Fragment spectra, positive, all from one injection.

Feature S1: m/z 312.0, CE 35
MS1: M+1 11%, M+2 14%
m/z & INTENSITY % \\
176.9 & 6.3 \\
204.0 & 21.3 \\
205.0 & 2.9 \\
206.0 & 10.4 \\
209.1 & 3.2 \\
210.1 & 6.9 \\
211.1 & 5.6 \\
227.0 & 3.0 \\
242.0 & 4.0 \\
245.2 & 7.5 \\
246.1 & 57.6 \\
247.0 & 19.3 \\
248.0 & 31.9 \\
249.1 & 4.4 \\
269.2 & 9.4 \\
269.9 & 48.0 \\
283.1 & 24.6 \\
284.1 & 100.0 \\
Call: Reads as inorganic or metal-containing ion. A better scan would help confirm this. RT 3348 s.

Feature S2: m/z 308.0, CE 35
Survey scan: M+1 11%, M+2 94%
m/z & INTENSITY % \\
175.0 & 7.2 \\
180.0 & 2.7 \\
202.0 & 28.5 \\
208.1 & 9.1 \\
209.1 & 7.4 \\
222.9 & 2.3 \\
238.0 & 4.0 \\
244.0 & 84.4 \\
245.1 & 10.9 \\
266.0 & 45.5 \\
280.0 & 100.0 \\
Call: Reads as inorganic or metal-containing ion. A better scan would help confirm this. RT 3354 s.

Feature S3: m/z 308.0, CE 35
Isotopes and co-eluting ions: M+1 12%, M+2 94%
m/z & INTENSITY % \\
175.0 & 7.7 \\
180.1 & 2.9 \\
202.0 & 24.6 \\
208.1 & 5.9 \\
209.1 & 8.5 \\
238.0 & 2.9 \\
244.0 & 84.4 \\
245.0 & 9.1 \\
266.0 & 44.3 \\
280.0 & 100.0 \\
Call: Reads as inorganic or metal-containing ion. A better scan would help confirm this. RT 3347 s.

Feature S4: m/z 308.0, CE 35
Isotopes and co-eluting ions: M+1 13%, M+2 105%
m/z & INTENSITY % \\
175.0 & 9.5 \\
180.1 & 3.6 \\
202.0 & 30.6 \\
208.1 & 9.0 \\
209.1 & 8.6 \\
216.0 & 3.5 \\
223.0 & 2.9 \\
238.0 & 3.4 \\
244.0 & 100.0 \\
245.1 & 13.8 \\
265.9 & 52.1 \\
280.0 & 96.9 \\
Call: Reads as inorganic or metal-containing ion. A better scan would help confirm this. RT 3360 s.

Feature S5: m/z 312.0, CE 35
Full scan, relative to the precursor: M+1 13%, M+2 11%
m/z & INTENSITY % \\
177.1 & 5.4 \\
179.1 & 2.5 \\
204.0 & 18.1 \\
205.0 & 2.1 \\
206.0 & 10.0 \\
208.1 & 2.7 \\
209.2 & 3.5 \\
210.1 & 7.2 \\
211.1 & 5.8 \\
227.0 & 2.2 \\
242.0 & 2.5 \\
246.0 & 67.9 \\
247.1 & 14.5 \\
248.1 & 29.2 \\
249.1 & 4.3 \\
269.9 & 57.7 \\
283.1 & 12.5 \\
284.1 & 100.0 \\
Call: Reads as inorganic or metal-containing ion. A better scan would help confirm this. RT 3358 s.

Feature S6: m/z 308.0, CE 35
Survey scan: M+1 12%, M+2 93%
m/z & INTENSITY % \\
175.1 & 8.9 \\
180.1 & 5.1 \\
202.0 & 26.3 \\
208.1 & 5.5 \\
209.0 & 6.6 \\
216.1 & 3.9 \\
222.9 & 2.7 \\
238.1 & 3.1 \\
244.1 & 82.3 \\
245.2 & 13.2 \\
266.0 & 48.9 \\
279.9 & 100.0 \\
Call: Reads as inorganic or metal-containing ion. A better scan would help confirm this. RT 3359 s.

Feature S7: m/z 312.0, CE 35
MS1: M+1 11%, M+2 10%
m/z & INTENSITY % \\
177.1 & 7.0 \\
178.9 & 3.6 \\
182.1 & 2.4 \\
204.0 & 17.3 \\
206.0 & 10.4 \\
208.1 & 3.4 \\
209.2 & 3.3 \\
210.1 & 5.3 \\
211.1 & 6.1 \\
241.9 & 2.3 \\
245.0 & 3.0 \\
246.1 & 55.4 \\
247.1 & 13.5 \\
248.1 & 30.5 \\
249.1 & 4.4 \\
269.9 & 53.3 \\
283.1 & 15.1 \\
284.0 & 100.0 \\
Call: Reads as inorganic or metal-containing ion. A better scan would help confirm this. RT 3351 s.

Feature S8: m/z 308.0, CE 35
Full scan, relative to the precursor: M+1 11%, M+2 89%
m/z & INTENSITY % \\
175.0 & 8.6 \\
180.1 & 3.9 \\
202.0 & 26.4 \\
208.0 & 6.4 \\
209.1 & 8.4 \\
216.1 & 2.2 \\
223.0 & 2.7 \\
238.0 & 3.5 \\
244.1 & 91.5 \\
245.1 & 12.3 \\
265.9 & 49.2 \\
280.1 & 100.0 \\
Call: Reads as inorganic or metal-containing ion. A better scan would help confirm this. RT 3344 s.

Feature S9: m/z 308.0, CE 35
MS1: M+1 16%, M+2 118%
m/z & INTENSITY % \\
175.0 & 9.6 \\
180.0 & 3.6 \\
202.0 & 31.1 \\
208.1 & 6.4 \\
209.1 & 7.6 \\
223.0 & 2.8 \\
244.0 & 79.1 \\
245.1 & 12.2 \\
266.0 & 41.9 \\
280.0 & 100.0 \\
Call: Reads as inorganic or metal-containing ion. A better scan would help confirm this. RT 3356 s.

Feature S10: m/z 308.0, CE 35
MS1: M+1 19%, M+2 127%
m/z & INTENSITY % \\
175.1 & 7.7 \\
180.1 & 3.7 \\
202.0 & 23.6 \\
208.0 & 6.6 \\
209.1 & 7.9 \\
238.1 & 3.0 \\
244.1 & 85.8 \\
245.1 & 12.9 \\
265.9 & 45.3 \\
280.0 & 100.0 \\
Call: Reads as inorganic or metal-containing ion. A better scan would help confirm this. RT 3357 s.

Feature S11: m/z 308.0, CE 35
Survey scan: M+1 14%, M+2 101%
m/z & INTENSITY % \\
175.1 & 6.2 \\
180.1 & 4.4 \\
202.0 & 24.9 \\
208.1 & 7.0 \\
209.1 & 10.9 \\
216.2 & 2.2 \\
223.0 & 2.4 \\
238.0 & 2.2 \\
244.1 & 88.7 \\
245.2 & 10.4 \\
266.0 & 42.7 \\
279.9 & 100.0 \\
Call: Reads as inorganic or metal-containing ion. A better scan would help confirm this. RT 3353 s.

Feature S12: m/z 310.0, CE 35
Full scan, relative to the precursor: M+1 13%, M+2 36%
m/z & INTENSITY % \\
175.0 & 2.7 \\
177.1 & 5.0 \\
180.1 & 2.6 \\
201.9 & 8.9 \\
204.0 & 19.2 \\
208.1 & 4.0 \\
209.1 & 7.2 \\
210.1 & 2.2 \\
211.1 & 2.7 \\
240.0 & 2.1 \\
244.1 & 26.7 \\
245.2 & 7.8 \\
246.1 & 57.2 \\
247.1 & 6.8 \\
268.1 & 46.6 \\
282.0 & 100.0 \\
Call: Reads as inorganic or metal-containing ion. A better scan would help confirm this. RT 3342 s.

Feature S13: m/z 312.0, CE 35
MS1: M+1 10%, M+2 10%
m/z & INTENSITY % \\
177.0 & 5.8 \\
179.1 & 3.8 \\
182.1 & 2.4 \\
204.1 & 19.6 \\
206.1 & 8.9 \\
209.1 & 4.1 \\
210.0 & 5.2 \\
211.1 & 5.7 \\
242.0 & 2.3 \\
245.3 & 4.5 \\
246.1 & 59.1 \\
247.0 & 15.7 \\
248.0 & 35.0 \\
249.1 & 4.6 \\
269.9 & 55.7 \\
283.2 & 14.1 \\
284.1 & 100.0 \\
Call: Reads as inorganic or metal-containing ion. A better scan would help confirm this. RT 3355 s.

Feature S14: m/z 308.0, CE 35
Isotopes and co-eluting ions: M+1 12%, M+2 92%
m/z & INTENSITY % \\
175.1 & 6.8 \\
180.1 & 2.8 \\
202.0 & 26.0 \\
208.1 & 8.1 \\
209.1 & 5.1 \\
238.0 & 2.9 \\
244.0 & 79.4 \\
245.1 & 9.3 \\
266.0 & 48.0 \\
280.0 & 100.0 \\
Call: Reads as inorganic or metal-containing ion. A better scan would help confirm this. RT 3346 s.

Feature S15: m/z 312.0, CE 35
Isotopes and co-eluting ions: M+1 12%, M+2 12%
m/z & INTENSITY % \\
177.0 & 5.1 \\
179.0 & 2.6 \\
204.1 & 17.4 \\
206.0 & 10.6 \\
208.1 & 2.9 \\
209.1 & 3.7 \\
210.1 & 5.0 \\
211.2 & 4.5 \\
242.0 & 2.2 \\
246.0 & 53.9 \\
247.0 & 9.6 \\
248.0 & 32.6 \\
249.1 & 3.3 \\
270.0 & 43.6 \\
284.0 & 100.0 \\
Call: Reads as inorganic or metal-containing ion. A better scan would help confirm this. RT 3357 s.

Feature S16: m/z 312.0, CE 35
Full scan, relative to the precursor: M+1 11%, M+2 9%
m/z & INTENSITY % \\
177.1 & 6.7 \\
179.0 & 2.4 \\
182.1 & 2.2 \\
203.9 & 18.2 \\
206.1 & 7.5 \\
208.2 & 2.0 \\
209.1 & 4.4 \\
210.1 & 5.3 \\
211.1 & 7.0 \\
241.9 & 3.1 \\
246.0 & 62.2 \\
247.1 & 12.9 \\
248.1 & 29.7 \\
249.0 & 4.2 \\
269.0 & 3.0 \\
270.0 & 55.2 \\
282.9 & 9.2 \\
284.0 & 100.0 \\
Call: Reads as inorganic or metal-containing ion. A better scan would help confirm this. RT 3345 s.

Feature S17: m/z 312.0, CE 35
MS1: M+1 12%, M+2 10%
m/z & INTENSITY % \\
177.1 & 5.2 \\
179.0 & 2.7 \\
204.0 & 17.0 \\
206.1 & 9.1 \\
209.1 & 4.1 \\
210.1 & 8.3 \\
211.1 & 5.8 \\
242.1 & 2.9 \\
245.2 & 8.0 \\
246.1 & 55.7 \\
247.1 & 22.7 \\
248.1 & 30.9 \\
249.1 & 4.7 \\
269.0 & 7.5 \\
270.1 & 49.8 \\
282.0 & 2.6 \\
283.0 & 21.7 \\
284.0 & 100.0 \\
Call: Reads as inorganic or metal-containing ion. A better scan would help confirm this. RT 3349 s.

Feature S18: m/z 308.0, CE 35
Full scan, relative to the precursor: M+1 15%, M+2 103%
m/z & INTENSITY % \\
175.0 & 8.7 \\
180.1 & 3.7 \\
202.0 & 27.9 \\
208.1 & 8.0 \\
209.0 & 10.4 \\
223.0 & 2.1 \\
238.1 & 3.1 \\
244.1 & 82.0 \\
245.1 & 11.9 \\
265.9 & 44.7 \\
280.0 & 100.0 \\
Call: Reads as inorganic or metal-containing ion. A better scan would help confirm this. RT 3343 s.

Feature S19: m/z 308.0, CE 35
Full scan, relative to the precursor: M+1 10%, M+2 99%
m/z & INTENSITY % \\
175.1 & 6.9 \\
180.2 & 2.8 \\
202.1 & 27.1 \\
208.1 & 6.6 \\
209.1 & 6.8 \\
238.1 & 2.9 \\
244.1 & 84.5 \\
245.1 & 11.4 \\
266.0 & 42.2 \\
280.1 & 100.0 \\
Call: Reads as inorganic or metal-containing ion. A better scan would help confirm this. RT 3352 s.

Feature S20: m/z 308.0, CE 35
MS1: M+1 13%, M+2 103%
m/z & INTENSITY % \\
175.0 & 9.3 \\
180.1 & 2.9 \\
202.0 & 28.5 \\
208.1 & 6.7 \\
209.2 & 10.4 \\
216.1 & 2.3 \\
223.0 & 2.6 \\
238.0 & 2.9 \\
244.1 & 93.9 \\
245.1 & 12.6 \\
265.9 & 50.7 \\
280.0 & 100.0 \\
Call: Reads as inorganic or metal-containing ion. A better scan would help confirm this. RT 3350 s.

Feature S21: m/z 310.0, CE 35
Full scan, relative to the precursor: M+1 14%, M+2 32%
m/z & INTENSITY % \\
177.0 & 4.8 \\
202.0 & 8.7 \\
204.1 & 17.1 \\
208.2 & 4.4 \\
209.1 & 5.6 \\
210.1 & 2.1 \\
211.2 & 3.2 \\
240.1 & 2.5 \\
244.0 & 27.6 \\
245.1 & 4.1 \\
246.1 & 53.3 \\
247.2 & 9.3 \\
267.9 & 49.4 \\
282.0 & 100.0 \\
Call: Reads as metal adduct ion. RT 3356 s.

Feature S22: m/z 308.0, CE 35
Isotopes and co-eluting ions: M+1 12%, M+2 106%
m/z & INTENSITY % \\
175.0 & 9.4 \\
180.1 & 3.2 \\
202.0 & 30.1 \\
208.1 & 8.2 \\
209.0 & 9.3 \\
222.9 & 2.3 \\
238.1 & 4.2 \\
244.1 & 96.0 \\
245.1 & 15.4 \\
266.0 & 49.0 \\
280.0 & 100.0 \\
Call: Reads as inorganic or metal-containing ion. A better scan would help confirm this. RT 3341 s.

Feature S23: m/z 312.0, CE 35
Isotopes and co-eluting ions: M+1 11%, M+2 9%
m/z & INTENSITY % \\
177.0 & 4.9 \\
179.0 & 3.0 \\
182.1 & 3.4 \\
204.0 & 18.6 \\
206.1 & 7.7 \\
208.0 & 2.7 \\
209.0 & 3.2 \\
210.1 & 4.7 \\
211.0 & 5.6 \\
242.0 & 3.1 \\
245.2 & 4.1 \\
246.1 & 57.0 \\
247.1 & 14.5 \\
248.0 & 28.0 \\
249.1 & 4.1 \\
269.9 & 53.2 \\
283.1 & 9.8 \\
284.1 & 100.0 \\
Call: Reads as inorganic or metal-containing ion. A better scan would help confirm this. RT 3347 s.

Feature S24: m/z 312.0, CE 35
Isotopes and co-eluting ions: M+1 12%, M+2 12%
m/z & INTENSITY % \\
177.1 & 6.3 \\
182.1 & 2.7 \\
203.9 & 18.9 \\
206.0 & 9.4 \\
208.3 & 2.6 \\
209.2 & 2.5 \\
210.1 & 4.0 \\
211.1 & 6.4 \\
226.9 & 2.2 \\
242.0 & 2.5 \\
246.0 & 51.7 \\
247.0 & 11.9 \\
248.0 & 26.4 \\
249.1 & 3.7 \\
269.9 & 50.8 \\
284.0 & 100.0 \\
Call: Reads as inorganic or metal-containing ion. A better scan would help confirm this. RT 3342 s.

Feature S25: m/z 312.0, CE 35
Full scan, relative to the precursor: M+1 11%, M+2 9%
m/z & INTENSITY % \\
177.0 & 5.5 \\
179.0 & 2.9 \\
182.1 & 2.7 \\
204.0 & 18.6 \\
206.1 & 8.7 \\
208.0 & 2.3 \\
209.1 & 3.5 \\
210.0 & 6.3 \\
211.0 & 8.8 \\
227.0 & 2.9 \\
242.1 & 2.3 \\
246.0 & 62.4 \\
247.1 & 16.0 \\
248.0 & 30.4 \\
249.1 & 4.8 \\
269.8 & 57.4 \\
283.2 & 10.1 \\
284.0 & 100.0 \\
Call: Reads as inorganic or metal-containing ion. A better scan would help confirm this. RT 3344 s.

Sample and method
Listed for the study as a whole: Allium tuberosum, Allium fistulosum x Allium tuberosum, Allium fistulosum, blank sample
Acquired on: LTQ-FT (Thermo Fisher Scientific)
Sample: cultivar: Kinumidori; organism: Allium tuberosum; tissue: leaf
Dataset: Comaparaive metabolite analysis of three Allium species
